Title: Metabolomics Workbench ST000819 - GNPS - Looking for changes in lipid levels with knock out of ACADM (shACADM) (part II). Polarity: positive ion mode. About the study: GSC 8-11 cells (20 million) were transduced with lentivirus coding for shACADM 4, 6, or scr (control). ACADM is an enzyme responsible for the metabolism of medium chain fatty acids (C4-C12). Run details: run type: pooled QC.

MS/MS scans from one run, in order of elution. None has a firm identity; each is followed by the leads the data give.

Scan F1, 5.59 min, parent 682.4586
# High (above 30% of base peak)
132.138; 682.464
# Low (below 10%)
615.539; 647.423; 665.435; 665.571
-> By mass alone: 132.138 C7H18NO+. Candidate ion formulas, none certain: C43H60N3O4+ (score 0.22, explains 66%); C48H60NO2+ (score 0.12, explains 66%).

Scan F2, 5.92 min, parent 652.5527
# High (above 30% of base peak)
599.503 [C39H67O4+ (loss of 2 H2O + NH3)]; 617.516 [C39H69O5+ (loss of H2O + NH3)]
# Mid (10-30%)
335.259 [C21H35O3+]; 339.292; 652.552 [C39H74NO6+ precursor]
# Low (below 10%)
261.221 [C18H29O+]
-> Ion formula probably C39H74NO6+.

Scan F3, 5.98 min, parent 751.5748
# High (above 30% of base peak)
751.571 [C41H81N2NaO6P+ precursor]
# Mid (10-30%)
568.505; 692.498 [C38H72NNaO6P+ (loss of C3H9N)]
-> Ion C41H81N2NaO6P+, likely [M+Na]+ of C41H81N2O6P; structure open. Class: Sphingolipids. Estimated probability 0.82.

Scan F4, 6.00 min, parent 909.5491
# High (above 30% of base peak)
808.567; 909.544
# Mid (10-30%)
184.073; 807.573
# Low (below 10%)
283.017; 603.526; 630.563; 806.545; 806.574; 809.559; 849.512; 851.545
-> Ion formula probably C47H83NaO13P+. This ion alone may not settle the call.

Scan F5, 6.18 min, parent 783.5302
# High (above 30% of base peak)
184.073 [C5H15NO4P+]; 185.076
# Low (below 10%)
125.000 [C2H6O4P+]; 781.060
-> Probably PC 34:6;O, C42H72NO9P, as [M+NH4]+. Estimated probability 0.74.

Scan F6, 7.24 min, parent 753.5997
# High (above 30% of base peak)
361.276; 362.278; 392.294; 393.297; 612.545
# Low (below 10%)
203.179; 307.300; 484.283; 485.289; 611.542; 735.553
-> Candidate ion formulas, none certain: C43H81N2O8+ (score 0.32, explains 82%).

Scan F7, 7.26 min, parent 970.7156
# High (above 30% of base peak)
628.604 [C42H78NO2+]; 952.706 [C54H98NO12+ (loss of H2O)]; 970.715 [C54H100NO13+ precursor]
# Mid (10-30%)
646.612 [C42H80NO3+]
# Low (below 10%)
262.252; 264.268 [C18H34N+]; 610.593 [C42H76NO+]; 790.658 [C48H88NO7+]; 917.724
-> A weak lead: Hex2Cer 42:3;O2, C54H99NO13, [M+H]+. Estimated probability 0.58.

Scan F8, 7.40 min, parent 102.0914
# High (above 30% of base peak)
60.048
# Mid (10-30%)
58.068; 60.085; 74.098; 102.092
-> Ion formula probably C5H12NO+. Much of the strong signal is not assigned to this ion.
